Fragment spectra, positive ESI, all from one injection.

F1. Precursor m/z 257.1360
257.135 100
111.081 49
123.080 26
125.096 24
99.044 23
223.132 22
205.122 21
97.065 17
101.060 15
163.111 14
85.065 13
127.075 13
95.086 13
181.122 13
Fragments with one fitting formula: 101.060 C5H9O2+, 95.086 C7H11+, 85.065 C5H9O+. Observed at 151 s.

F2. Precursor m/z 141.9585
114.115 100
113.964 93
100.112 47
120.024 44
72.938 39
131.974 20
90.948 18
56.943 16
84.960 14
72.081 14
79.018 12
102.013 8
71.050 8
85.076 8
Reads as iron adduct ion (FeC3H4NO2+). Observed at 154 s.

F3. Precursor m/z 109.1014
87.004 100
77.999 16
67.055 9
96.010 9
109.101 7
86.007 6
Ion formula C8H13+; adduct and structure open. This scan alone may not settle the call. Some main peaks are unassigned, so the spectrum may be mixed. Observed at 142 s.

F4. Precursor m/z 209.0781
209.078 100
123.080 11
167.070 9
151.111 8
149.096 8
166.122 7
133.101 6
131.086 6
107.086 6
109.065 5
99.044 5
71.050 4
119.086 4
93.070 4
Ion C9H14NaO4+, likely [M+Na]+ of C9H14O4; structure open. This scan alone may not settle the call. Observed at 146 s.
Peak assignments: 71.050: C4H7O+; 93.070: C7H9+; 99.044: C5H7O2+; 107.086: C8H11+; 109.065: C7H9O+; 123.080: C8H11O+; 167.070: C9H11O3+; 209.078: precursor

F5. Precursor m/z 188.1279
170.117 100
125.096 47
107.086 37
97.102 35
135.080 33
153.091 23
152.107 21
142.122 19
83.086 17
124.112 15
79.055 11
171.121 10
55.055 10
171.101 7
Tentatively 9-amino-9-oxononanoic acid, NC(=O)CCCCCCCC(=O)O (C9H17NO3, [M+H]+). Class: Fatty Acyls. Observed at 155 s.
Peak assignments: 55.055: C4H7+; 79.055: C6H7+; 83.086: C6H11+; 97.102: C7H13+; 107.086: C8H11+; 124.112: C8H14N+; 125.096: C8H13O+; 135.080: C9H11O+; 142.122: C8H16NO+; 152.107: C9H14NO+; 153.091: C9H13O2+; 170.117: C9H16NO2+; 171.101: C9H15O3+
Candidates for C9H17NO3 [M+H]+, with the chance of each: 9-amino-9-oxononanoic acid, NC(=O)CCCCCCCC(=O)O 0.52; 8-amino-7-oxononanoic acid, CC(N)C(=O)CCCCCC(=O)O 0.07; 8-amino-2-methyl-8-oxooctanoic acid, CC(CCCCCC(N)=O)C(=O)O 0.05; other 0.36

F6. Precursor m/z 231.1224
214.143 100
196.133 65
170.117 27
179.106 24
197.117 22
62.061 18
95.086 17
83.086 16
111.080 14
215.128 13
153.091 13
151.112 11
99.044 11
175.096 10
Ion formula C11H19O5+; adduct and structure open. This scan alone may not settle the call. Some main peaks are unassigned, so the spectrum may be mixed. Observed at 151 s.

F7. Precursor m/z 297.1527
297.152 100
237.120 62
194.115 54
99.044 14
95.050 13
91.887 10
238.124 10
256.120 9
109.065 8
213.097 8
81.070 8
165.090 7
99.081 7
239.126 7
Fragments with one fitting formula: 109.065 C7H9O+, 99.081 C6H11O+, 99.044 C5H7O2+, 95.050 C6H7O+, 81.070 C6H9+. Observed at 153 s.

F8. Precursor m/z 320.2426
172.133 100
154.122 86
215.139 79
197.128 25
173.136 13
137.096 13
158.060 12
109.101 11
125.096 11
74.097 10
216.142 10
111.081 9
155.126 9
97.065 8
Ion formula probably C16H34NO5+. This scan alone may not settle the call. Observed at 152 s.
Peak assignments: 97.065: C6H9O+; 109.101: C8H13+; 111.081: C7H11O+; 125.096: C8H13O+; 137.096: C9H13O+; 154.122: C9H16NO+; 172.133: C9H18NO2+

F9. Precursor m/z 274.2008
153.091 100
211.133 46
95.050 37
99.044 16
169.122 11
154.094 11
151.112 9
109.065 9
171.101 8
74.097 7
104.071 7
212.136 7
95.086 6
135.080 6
Ion formula probably C14H28NO4+. Some main peaks are unassigned, so the spectrum may be mixed. Observed at 136 s.

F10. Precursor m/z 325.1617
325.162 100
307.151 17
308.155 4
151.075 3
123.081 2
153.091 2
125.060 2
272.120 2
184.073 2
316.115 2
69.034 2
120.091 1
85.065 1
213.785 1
Ion formula probably C15H26NaO6+. Observed at 140 s.
Peak assignments: 69.034: C4H5O+; 85.065: C5H9O+; 123.081: C8H11O+; 125.060: C7H9O2+; 151.075: C9H11O2+; 153.091: C9H13O2+; 307.151: C15H24NaO5+; 325.162: precursor

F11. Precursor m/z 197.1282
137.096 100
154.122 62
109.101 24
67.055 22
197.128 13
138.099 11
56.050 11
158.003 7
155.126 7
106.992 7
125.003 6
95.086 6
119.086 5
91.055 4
Ion C10H17N2O2+, likely [M+H]+ of C10H16N2O2; structure open. Observed at 154 s.
Peak assignments: 56.050: C3H6N+; 67.055: C5H7+; 91.055: C7H7+; 95.086: C7H11+; 109.101: C8H13+; 119.086: C9H11+; 137.096: C9H13O+; 154.122: C9H16NO+; 197.128: precursor

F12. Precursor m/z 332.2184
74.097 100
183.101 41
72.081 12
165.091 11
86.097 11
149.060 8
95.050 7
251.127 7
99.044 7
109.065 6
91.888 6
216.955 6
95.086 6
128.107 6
Ion C15H30N3O5+, likely [M+H]+ of C15H29N3O5; structure open. This scan alone may not settle the call. Observed at 141 s.
Peak assignments: 72.081: C4H10N+; 74.097: C4H12N+; 86.097: C5H12N+; 95.050: C6H7O+; 95.086: C7H11+; 99.044: C5H7O2+; 109.065: C7H9O+; 128.107: C7H14NO+; 149.060: C9H9O2+; 165.091: C10H13O2+; 183.101: C10H15O3+

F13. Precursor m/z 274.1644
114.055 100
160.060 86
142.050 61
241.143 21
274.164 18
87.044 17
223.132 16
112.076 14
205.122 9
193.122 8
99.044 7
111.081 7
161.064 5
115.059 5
Ion C13H24NO5+, likely [M+H]+ of C13H23NO5; structure open. Class: Carboxylic acids and derivatives. Observed at 147 s.
Peak assignments: 87.044: C4H7O2+; 99.044: C5H7O2+; 111.081: C7H11O+; 112.076: C6H10NO+; 114.055: C5H8NO2+; 142.050: C6H8NO3+; 160.060: C6H10NO4+; 193.122: C12H17O2+; 274.164: precursor

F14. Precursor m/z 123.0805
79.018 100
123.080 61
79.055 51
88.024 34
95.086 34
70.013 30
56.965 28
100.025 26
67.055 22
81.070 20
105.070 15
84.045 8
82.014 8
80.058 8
Ion C8H11O+, likely [M+H]+ of C8H10O; structure open. Observed at 146 s.
Peak assignments: 67.055: C5H7+; 79.018: C5H3O+; 79.055: C6H7+; 81.070: C6H9+; 95.086: C7H11+; 105.070: C8H9+; 123.080: precursor

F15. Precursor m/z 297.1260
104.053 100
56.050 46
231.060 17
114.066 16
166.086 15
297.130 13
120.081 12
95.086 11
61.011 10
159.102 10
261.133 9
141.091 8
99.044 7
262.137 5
[M+H]+ of C14H20N2O3S; probably H-Met-Phe-OH, CSCCC(N)C(=O)NC(Cc1ccccc1)C(=O)O or a near isomer. Class: Carboxylic acids and derivatives. Observed at 145 s.
Peak assignments: 56.050: C3H6N+; 61.011: C2H5S+; 95.086: C7H11+; 99.044: C5H7O2+; 104.053: C4H10NS+; 120.081: C8H10N+; 141.091: C8H13O2+; 159.102: C8H15O3+; 166.086: C9H12NO2+; 231.060: C12H11N2OS+; 297.130: precursor
Candidates for C14H20N2O3S [M+H]+, with the chance of each: H-Met-Phe-OH, CSCCC(N)C(=O)NC(Cc1ccccc1)C(=O)O 0.77; other 0.23

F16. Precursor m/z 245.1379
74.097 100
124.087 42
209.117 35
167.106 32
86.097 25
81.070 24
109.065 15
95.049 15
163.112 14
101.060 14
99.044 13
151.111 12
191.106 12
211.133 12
Precursor loses 2 H2O to 209.117, 3 H2O to 191.106. Fragments with one fitting formula: 151.111 C10H15O+, 124.087 C6H10N3+, 109.065 C7H9O+, 101.060 C5H9O2+, 99.044 C5H7O2+, 95.049 C6H7O+, 86.097 C5H12N+, 81.070 C6H9+. Observed at 140 s.

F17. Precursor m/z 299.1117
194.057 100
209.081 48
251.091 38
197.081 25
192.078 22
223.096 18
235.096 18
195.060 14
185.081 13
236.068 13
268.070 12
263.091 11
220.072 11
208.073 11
Ion C14H19O7+, likely [M+H]+ of C14H18O7; structure open. Observed at 133 s.
Peak assignments: 185.081: C9H13O4+; 192.078: C11H12O3+•; 194.057: C10H10O4+•; 197.081: C10H13O4+; 208.073: C11H12O4+•; 209.081: C11H13O4+; 220.072: C12H12O4+•; 223.096: C12H15O4+; 235.096: C13H15O4+; 236.068: C12H12O5+•; 251.091: C13H15O5+; 263.091: C14H15O5+

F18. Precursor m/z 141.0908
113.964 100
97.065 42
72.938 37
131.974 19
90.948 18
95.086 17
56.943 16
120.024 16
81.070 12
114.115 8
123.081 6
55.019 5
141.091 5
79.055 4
Ion formula C8H13O2+; adduct and structure open. This scan alone may not settle the call. Some main peaks are unassigned, so the spectrum may be mixed. Observed at 133 s.

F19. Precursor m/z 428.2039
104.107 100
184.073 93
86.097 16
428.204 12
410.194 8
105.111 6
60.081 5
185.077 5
Likely the lipid LPC 9:1;O2 (C17H34NO9P, [M+H]+). Observed at 155 s.
Peak assignments: 60.081: C3H10N+; 86.097: C5H12N+; 104.107: C5H14NO+; 184.073: C5H15NO4P+; 410.194: C17H33NO8P+; 428.204: precursor

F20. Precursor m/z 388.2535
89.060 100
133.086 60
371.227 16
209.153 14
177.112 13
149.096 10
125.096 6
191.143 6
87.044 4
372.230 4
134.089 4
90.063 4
[M+NH4]+ of C16H34O9, probably Octaethylene glycol, OCCOCCOCCOCCOCCOCCOCCOCCO. Class: Organooxygen compounds. Observed at 144 s.
Peak assignments: 87.044: C4H7O2+; 89.060: C4H9O2+ (piece *CCOCCO); 125.096: C8H13O+; 133.086: C6H13O3+ (piece *CCOCCOCCO); 149.096: C10H13O+; 177.112: C8H17O4+ (piece *CCOCCOCCOCCO); 191.143: C13H19O+; 209.153: C13H21O2+; 371.227: C16H35O9+
Candidates for C16H34O9 [M+NH4]+, with the chance of each: Octaethylene glycol, OCCOCCOCCOCCOCCOCCOCCOCCO 0.88; other 0.12

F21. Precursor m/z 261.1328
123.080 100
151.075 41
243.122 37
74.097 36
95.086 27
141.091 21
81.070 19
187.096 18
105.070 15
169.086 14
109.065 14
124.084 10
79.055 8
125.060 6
Ion C12H21O6+, likely [M+H]+ of C12H20O6; structure open. Observed at 145 s.
Peak assignments: 79.055: C6H7+; 81.070: C6H9+; 95.086: C7H11+; 105.070: C8H9+; 109.065: C7H9O+; 123.080: C8H11O+; 125.060: C7H9O2+; 141.091: C8H13O2+; 151.075: C9H11O2+; 169.086: C9H13O3+; 187.096: C9H15O4+; 243.122: C12H19O5+

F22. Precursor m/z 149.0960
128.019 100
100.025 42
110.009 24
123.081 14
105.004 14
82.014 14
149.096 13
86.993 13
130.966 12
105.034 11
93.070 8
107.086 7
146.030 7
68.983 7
Ion formula probably C10H13O+. Some main peaks are unassigned, so the spectrum may be mixed. Observed at 149 s.

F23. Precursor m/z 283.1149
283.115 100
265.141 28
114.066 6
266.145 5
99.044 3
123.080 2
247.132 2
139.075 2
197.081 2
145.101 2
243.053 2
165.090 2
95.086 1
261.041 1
Ion formula probably C12H20NaO6+. Another ion of the same compound would help confirm this. Observed at 146 s.

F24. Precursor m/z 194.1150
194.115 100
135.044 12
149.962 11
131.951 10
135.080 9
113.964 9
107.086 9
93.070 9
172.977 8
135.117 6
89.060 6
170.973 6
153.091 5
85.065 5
Fragments with one fitting formula: 89.060 C4H9O2+, 85.065 C5H9O+. Observed at 147 s.

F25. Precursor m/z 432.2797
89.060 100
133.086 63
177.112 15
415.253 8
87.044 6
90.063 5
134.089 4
[M+NH4]+ of C18H38O10, probably Nonaethylene glycol, OCCOCCOCCOCCOCCOCCOCCOCCOCCO. Class: Organooxygen compounds. Observed at 150 s.
Peak assignments: 87.044: C4H7O2+; 89.060: C4H9O2+ (piece *CCOCCO); 133.086: C6H13O3+ (piece *CCOCCOCCO); 177.112: C8H17O4+ (piece *CCOCCOCCOCCO)
Candidates for C18H38O10 [M+NH4]+, with the chance of each: Nonaethylene glycol, OCCOCCOCCOCCOCCOCCOCCOCCOCCO 0.87; other 0.13

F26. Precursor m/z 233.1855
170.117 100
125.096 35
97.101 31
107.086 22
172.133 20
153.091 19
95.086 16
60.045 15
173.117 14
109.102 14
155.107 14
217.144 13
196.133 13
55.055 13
Ion formula probably C11H25N2O3+. Observed at 151 s.
Peak assignments: 55.055: C4H7+; 60.045: C2H6NO+; 95.086: C7H11+; 97.101: C7H13+; 107.086: C8H11+; 109.102: C8H13+; 125.096: C8H13O+; 155.107: C9H15O2+; 170.117: C9H16NO2+; 172.133: C9H18NO2+; 173.117: C9H17O3+
Candidates for C11H21NO3 [M+NH4]+, with the chance of each: CN(C)C(=O)CCCCCCCC(=O)O (in silico) 0.08; ethyl 9-amino-9-oxononanoate, CCOC(=O)CCCCCCCC(N)=O 0.07; other 0.85

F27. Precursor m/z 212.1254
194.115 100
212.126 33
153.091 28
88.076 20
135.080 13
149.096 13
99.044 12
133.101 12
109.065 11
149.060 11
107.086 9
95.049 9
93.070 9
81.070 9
Tentative formulas, best first: C9H19NNaO3+ 0.43. Precursor loses H2O to 194.115. Fragments with one fitting formula: 88.076 C4H10NO+. Observed at 143 s.

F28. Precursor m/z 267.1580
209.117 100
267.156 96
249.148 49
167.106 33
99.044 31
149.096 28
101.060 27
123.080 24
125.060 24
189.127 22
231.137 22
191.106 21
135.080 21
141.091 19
Ion C15H23O4+, likely [M+H]+ of C15H22O4; structure open. Observed at 141 s.
Peak assignments: 99.044: C5H7O2+; 101.060: C5H9O2+; 123.080: C8H11O+; 125.060: C7H9O2+; 135.080: C9H11O+; 141.091: C8H13O2+; 149.096: C10H13O+; 167.106: C10H15O2+; 189.127: C13H17O+; 191.106: C12H15O2+; 209.117: C12H17O3+; 231.137: C15H19O2+; 249.148: C15H21O3+; 267.156: precursor

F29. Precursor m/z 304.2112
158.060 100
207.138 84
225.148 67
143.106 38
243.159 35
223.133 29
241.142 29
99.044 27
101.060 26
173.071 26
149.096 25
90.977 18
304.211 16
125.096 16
Ion C15H30NO5+, likely [M+NH4]+ of C15H26O5; structure open. Observed at 151 s.
Peak assignments: 99.044: C5H7O2+; 101.060: C5H9O2+; 125.096: C8H13O+; 143.106: C8H15O2+; 149.096: C10H13O+; 207.138: C13H19O2+; 223.133: C13H19O3+; 225.148: C13H21O3+; 243.159: C13H23O4+; 304.211: precursor

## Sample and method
Source: Homo sapiens
Instrument: Q Exactive
Study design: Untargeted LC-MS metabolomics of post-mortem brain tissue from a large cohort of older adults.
Material: brain tissue
Dataset: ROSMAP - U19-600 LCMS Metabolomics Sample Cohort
